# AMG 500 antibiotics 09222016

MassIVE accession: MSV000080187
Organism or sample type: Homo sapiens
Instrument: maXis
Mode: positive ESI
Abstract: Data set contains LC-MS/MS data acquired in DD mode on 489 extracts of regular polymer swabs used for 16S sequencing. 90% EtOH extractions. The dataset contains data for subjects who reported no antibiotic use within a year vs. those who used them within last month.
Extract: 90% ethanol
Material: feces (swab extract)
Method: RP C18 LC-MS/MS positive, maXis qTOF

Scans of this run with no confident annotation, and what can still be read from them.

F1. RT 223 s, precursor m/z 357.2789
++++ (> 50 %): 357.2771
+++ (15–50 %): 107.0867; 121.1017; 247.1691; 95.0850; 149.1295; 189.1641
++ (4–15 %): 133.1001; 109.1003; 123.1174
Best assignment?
Ion formula C24H37O2+; adduct and structure open.

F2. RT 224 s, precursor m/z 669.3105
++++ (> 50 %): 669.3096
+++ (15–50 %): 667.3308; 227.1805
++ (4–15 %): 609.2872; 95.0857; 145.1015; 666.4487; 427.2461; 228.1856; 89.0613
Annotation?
Tentative composition C31H50NaO14+. This scan alone may not settle the call.

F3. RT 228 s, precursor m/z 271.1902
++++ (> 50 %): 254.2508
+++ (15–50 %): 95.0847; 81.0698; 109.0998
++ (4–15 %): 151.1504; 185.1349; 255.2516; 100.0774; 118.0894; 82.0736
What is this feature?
Ion formula C15H27O4+; adduct and structure open. This scan alone may not settle the call. Some main peaks are unassigned, so the spectrum may be mixed.

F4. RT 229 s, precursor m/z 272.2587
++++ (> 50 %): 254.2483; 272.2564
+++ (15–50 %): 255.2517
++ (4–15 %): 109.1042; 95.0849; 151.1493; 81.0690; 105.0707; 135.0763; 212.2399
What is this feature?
Likely formula C16H33NO2 ([M+H]+, ion C16H34NO2+). This scan alone may not settle the call. Confidence 0.74.
Peak formulas, by exact mass: 272.2564 C16H34NO2+ precursor; 254.2483 C16H32NO+; 105.0707 C8H9+; 95.0849 C7H11+; 81.0690 C6H9+
Structure candidates for C16H33NO2 [M+H]+, most likely first: 3-dehydrohexadecasphinganine, CCCCCCCCCCCCCC(=O)C(N)CO (12%); not listed (88%)

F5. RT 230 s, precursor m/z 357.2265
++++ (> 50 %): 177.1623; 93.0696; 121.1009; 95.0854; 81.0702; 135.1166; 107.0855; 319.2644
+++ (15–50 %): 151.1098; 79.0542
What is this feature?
Likely formula C19H32O6 ([M+H]+, ion C19H33O6+). This scan alone may not settle the call. Confidence 0.92.
Peak formulas, by exact mass: 135.1166 C10H15+; 121.1009 C9H13+; 107.0855 C8H11+; 95.0854 C7H11+; 93.0696 C7H9+; 81.0702 C6H9+; 79.0542 C6H7+

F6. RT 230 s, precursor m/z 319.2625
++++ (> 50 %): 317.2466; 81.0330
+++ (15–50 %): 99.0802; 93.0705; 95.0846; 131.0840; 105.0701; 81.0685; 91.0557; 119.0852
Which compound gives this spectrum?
Ion formula C21H35O2+; adduct and structure open. Confidence 0.99.
Peak formulas, by exact mass: 119.0852 C9H11+; 105.0701 C8H9+; 99.0802 C6H11O+; 95.0846 C7H11+; 93.0705 C7H9+; 81.0330 C5H5O+
Structure candidates for C21H34O2 [M+H]+, most likely first: 3alpha-hydroxy-5alpha-pregnan-20-one, CC(=O)C1CCC2C3CCC4CC(O)CCC4(C)C3CCC12C (25%); 5alpha-pregnan-20beta-ol-3-one, CC(O)C1CCC2C3CCC4CC(=O)CCC4(C)C3CCC12C (7%); CCC12CCC(=O)CC1CCC1C3CCC(OC)C3(C)CCC12 (7%); not listed (61%)

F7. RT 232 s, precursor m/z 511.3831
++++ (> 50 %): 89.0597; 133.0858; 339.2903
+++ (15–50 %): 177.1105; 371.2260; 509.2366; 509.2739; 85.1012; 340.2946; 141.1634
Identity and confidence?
[M+H]+ of C26H54O9; a weak lead is CCCCCCCCCCOCCOCCOCCOCCOCCOCCOCCOCCO or something close to it. Likely class: Organooxygen compounds. This scan alone may not settle the call. Confidence 0.55.
Peak formulas, by exact mass: 371.2260 C16H35O9+; 141.1634 C10H21+; 133.0858 C6H13O3+; 89.0597 C4H9O2+; 85.1012 C6H13+
Structure candidates for C26H54O9 [M+H]+, most likely first: CCCCCCCCCCOCCOCCOCCOCCOCCOCCOCCOCCO (55%); not listed (45%)

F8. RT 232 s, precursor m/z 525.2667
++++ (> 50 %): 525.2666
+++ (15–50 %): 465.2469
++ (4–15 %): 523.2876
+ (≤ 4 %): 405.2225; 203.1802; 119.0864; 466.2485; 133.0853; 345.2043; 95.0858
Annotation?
Mass differences fit C2H4O2 to 465.2469, C6H12O6 to 345.2043. Small ions: 95.0858 C7H11+.

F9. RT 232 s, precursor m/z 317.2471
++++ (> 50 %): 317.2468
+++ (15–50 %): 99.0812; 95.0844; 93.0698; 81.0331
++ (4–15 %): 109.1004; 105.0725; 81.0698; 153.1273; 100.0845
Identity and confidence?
Ion formula C21H33O2+; adduct and structure open.

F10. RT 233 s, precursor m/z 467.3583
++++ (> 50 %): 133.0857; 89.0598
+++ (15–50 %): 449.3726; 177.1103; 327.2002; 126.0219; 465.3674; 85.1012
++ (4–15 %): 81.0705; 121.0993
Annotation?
Likely formula C24H50O8 ([M+H]+, ion C24H51O8+). Confidence 0.83.
Peak formulas, by exact mass: 327.2002 C14H31O8+; 133.0857 C6H13O3+; 89.0598 C4H9O2+; 85.1012 C6H13+; 81.0705 C6H9+
Structure candidates for C24H50O8 [M+H]+, most likely first: CCCCCCCCCCOCCOCCOCCOCCOCCOCCOCCO (21%); OCCOCCOCCOCCCCCCCCCCCCOCCOCCOCCO (11%); not listed (68%)

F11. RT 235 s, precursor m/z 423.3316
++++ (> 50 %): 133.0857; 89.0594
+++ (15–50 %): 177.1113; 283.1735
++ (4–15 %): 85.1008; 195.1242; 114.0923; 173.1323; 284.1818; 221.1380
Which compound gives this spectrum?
[M+H]+ of C22H46O7; a weak lead is CCCCCCCCCCOCCOCCOCCOCCOCCOCCO or something close to it. Likely class: Organooxygen compounds. Confidence 0.61.
Peak formulas, by exact mass: 283.1735 C12H27O7+; 221.1380 C10H21O5+; 177.1113 C8H17O4+; 173.1323 C13H17+; 133.0857 C6H13O3+; 89.0594 C4H9O2+; 85.1008 C6H13+
Structure candidates for C22H46O7 [M+H]+, most likely first: CCCCCCCCCCOCCOCCOCCOCCOCCOCCO (61%); CCCCCC(CCC)COCCOCCOCCOCCOCCOCCO (5%); not listed (34%)

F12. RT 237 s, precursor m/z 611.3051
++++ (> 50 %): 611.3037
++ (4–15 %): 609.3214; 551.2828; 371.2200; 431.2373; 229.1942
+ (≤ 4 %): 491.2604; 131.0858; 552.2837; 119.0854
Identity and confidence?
Mass differences fit C2H4O2 to 551.2828. Small ions: 131.0858 C10H11+, 119.0854 C9H11+.

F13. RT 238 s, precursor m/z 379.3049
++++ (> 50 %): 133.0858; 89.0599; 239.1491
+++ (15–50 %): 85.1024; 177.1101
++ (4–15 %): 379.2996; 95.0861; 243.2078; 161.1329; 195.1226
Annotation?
[M+H]+ of C20H42O6; a weak lead is 2-[2-[2-[2-(2-decoxyethoxy)ethoxy]ethoxy]ethoxy]ethanol, CCCCCCCCCCOCCOCCOCCOCCOCCO or something close to it. Likely class: Organooxygen compounds. Confidence 0.58.
Peak formulas, by exact mass: 239.1491 C10H23O6+; 195.1226 C8H19O5+; 161.1329 C12H17+; 133.0858 C6H13O3+; 95.0861 C7H11+; 89.0599 C4H9O2+
Structure candidates for C20H42O6 [M+H]+, most likely first: 2-[2-[2-[2-(2-decoxyethoxy)ethoxy]ethoxy]ethoxy]ethanol, CCCCCCCCCCOCCOCCOCCOCCOCCO (58%); CCCCCCC(C)CCOCCOCCOCCOCCOCCO (6%); not listed (36%)

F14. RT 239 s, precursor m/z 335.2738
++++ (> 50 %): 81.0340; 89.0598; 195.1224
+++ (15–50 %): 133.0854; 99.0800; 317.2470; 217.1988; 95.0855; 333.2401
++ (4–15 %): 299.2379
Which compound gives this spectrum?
Small ions: 95.0855 C7H11+, 89.0598 C4H9O2+, 81.0340 C5H5O+.

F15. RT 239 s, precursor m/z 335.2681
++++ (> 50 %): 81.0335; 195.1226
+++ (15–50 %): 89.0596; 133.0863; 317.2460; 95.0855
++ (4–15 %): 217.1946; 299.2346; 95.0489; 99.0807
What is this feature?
Small ions: 133.0863 C6H13O3+, 99.0807 C6H11O+, 95.0855 C7H11+, 89.0596 C4H9O2+, 81.0335 C5H5O+.

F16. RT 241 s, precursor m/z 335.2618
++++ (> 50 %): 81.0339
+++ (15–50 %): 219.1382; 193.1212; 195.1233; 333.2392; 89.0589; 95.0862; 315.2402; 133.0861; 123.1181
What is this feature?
Small ions: 133.0861 C6H13O3+, 95.0862 C7H11+, 89.0589 C4H9O2+, 81.0339 C5H5O+.

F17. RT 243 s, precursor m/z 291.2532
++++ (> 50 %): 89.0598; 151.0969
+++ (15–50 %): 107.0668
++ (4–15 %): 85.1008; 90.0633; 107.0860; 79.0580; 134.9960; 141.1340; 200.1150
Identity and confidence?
Likely formula C16H34O4 ([M+H]+, ion C16H35O4+). This scan alone may not settle the call. Confidence 0.87.
Peak formulas, by exact mass: 151.0969 C6H15O4+; 107.0860 C8H11+; 85.1008 C6H13+
Structure candidates for C16H34O4 [M+H]+, most likely first: 2-[2-(2-decoxyethoxy)ethoxy]ethanol, CCCCCCCCCCOCCOCCOCCO (28%); not listed (72%)

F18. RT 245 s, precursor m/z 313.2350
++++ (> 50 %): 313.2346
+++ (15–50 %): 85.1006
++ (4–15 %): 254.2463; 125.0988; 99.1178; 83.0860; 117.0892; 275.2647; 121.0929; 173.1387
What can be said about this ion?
Ion formula C16H34NaO4+; adduct and structure open. This ion alone may not settle the call.

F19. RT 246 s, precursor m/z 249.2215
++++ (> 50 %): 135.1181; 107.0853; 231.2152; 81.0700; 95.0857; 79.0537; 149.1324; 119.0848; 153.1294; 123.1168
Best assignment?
Small ions: 149.1324 C11H17+, 123.1168 C9H15+, 119.0848 C9H11+, 107.0853 C8H11+, 95.0857 C7H11+, 81.0700 C6H9+, 79.0537 C6H7+.

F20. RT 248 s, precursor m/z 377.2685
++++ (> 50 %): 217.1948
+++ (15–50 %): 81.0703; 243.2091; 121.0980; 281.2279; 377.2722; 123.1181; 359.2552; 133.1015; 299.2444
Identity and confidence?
Ion formula C23H37O4+; adduct and structure open.

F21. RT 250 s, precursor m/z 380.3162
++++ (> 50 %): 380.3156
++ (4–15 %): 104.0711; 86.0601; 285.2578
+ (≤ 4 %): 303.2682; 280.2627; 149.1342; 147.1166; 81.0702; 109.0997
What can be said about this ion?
Likely the lipid FA 19:2 amide of gamma-aminobutyric acid (C23H41NO3, [M+H]+). Confidence 0.75.
Peak formulas, by exact mass: 380.3156 C23H42NO3+ precursor; 303.2682 C21H35O+; 285.2578 C21H33+; 280.2627 C18H34NO+; 147.1166 C11H15+; 104.0711 C4H10NO2+; 86.0601 C4H8NO+; 81.0702 C6H9+

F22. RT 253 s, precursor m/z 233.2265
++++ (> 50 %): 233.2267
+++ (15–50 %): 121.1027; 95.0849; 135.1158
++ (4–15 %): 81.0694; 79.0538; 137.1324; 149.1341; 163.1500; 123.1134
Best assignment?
Ion formula C17H29+; adduct and structure open. May be an in-source fragment. Confidence 0.98.
Peak formulas, by exact mass: 233.2267 C17H29+ precursor; 137.1324 C10H17+; 135.1158 C10H15+; 95.0849 C7H11+; 81.0694 C6H9+; 79.0538 C6H7+

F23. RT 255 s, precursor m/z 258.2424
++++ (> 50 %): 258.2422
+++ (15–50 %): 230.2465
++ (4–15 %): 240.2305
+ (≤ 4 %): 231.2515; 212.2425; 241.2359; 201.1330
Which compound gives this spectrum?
Tentative composition C15H32NO2+. This scan alone may not settle the call. Confidence 0.75.
Peak formulas, by exact mass: 258.2422 C15H32NO2+ precursor; 240.2305 C15H30NO+; 230.2465 C14H32NO+

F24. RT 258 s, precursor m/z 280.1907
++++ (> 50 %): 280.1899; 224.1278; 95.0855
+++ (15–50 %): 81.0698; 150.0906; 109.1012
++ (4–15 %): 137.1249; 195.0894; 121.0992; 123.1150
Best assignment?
Likely formula C16H25NO3 ([M+H]+, ion C16H26NO3+). Confidence 0.71.
Peak formulas, by exact mass: 280.1899 C16H26NO3+ precursor; 224.1278 C12H18NO3+; 195.0894 C10H13NO3+•; 150.0906 C9H12NO+; 109.1012 C8H13+; 95.0855 C7H11+; 81.0698 C6H9+

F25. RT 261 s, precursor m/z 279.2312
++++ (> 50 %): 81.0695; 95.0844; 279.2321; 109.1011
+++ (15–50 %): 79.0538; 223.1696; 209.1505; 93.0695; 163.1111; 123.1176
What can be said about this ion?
Likely the lipid FA 18:3 (C18H30O2, [M+H]+). Confidence 0.79.
Peak formulas, by exact mass: 279.2321 C18H31O2+ precursor; 223.1696 C14H23O2+; 163.1111 C11H15O+; 123.1176 C9H15+; 109.1011 C8H13+; 95.0844 C7H11+; 93.0695 C7H9+; 81.0695 C6H9+; 79.0538 C6H7+

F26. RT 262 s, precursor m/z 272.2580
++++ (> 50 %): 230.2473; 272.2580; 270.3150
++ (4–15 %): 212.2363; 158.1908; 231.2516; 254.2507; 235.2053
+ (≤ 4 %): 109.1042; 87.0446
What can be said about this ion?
Ion formula C16H34NO2+; adduct and structure open. This scan alone may not settle the call. Confidence 0.96.
Peak formulas, by exact mass: 272.2580 C16H34NO2+ precursor; 230.2473 C14H32NO+; 212.2363 C14H30N+; 158.1908 C10H24N+

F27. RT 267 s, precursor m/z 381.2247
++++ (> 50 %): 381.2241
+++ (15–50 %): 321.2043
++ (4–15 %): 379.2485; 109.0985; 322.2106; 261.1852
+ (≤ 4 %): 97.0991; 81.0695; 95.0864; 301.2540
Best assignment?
Tentative composition C19H34NaO6+. This scan alone may not settle the call. Confidence 0.81.
Peak formulas, by exact mass: 381.2241 C19H34NaO6+ precursor; 261.1852 C17H25O2+; 95.0864 C7H11+; 81.0695 C6H9+

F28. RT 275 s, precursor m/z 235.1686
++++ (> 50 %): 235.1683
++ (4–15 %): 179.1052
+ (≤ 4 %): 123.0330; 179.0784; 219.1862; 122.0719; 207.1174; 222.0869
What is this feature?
Ion formula C15H23O2+; adduct and structure open. This scan alone may not settle the call.

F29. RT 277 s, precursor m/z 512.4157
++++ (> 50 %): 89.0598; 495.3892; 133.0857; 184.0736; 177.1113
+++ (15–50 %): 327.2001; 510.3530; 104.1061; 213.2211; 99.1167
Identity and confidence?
Mass differences fit NH3 to 495.3892. Small ions: 133.0857 C6H13O3+, 104.1061 C5H14NO+, 99.1167 C7H15+, 89.0598 C4H9O2+.

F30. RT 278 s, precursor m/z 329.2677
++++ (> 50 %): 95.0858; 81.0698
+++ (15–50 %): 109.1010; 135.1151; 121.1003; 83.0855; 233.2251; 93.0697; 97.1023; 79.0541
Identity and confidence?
[M+H]+ of C19H36O4; a weak lead is Avocadene 1-acetate, C=CCCCCCCCCCCCC(O)CC(O)COC(C)=O or something close to it. Likely class: Fatty Acyls. Confidence 0.66.
Peak formulas, by exact mass: 233.2251 C17H29+; 121.1003 C9H13+; 109.1010 C8H13+; 95.0858 C7H11+; 93.0697 C7H9+; 83.0855 C6H11+; 81.0698 C6H9+; 79.0541 C6H7+
Structure candidates for C19H36O4 [M+H]+, most likely first: Avocadene 1-acetate, C=CCCCCCCCCCCCC(O)CC(O)COC(C)=O (66%); [(3R,5R)-1,3-dihydroxyheptadec-16-en-5-yl] acetate, C=CCCCCCCCCCCC(CC(O)CCO)OC(C)=O (7%); 3,5-dihydroxyheptadec-16-enyl acetate, C=CCCCCCCCCCCC(O)CC(O)CCOC(C)=O (5%); 1,5-dihydroxyheptadec-16-en-3-yl acetate, C=CCCCCCCCCCCC(O)CC(CCO)OC(C)=O (4%); not listed (18%)

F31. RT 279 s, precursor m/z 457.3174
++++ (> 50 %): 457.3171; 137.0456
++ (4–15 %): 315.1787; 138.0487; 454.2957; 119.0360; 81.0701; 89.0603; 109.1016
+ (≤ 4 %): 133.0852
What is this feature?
Tentative composition C26H41N4O3+. Confidence 0.56.
Peak formulas, by exact mass: 457.3171 C26H41N4O3+ precursor; 137.0456 C5H5N4O+; 109.1016 C8H13+; 81.0701 C6H9+

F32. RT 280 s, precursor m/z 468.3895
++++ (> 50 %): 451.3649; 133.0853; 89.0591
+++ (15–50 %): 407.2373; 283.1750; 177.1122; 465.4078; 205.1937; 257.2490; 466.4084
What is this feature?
Tentative composition C24H54NO7+. This scan alone may not settle the call. Confidence 0.73.
Peak formulas, by exact mass: 283.1750 C12H27O7+; 205.1937 C15H25+
Structure candidates for C24H50O7 [M+NH4]+, most likely first: Hexaethylene glycol monododecyl ether, CCCCCCCCCCCCOCCOCCOCCOCCOCCOCCO (24%); not listed (76%)

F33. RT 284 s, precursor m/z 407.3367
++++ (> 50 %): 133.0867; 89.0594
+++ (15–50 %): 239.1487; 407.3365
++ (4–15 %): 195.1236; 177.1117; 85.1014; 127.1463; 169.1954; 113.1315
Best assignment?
Ion formula C22H47O6+; adduct and structure open. Confidence 0.99.
Peak formulas, by exact mass: 407.3365 C22H47O6+ precursor; 239.1487 C10H23O6+; 169.1954 C12H25+; 113.1315 C8H17+; 85.1014 C6H13+

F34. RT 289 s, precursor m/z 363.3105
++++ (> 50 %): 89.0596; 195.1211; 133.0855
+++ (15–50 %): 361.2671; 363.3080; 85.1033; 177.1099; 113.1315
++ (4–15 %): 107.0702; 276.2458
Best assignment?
[M+H]+ of C20H42O5; a weak lead is 3,6,9,12-Tetraoxatetracosan-1-ol, CCCCCCCCCCCCOCCOCCOCCOCCO or something close to it. This scan alone may not settle the call. Confidence 0.55.
Peak formulas, by exact mass: 363.3080 C20H43O5+ precursor; 113.1315 C8H17+; 107.0702 C4H11O3+
Structure candidates for C20H42O5 [M+H]+, most likely first: 3,6,9,12-Tetraoxatetracosan-1-ol, CCCCCCCCCCCCOCCOCCOCCOCCO (27%); 2-[2-[2-[2-(3-methylundecoxy)ethoxy]ethoxy]ethoxy]ethanol, CCCCCCCCC(C)CCOCCOCCOCCOCCO (3%); not listed (70%)
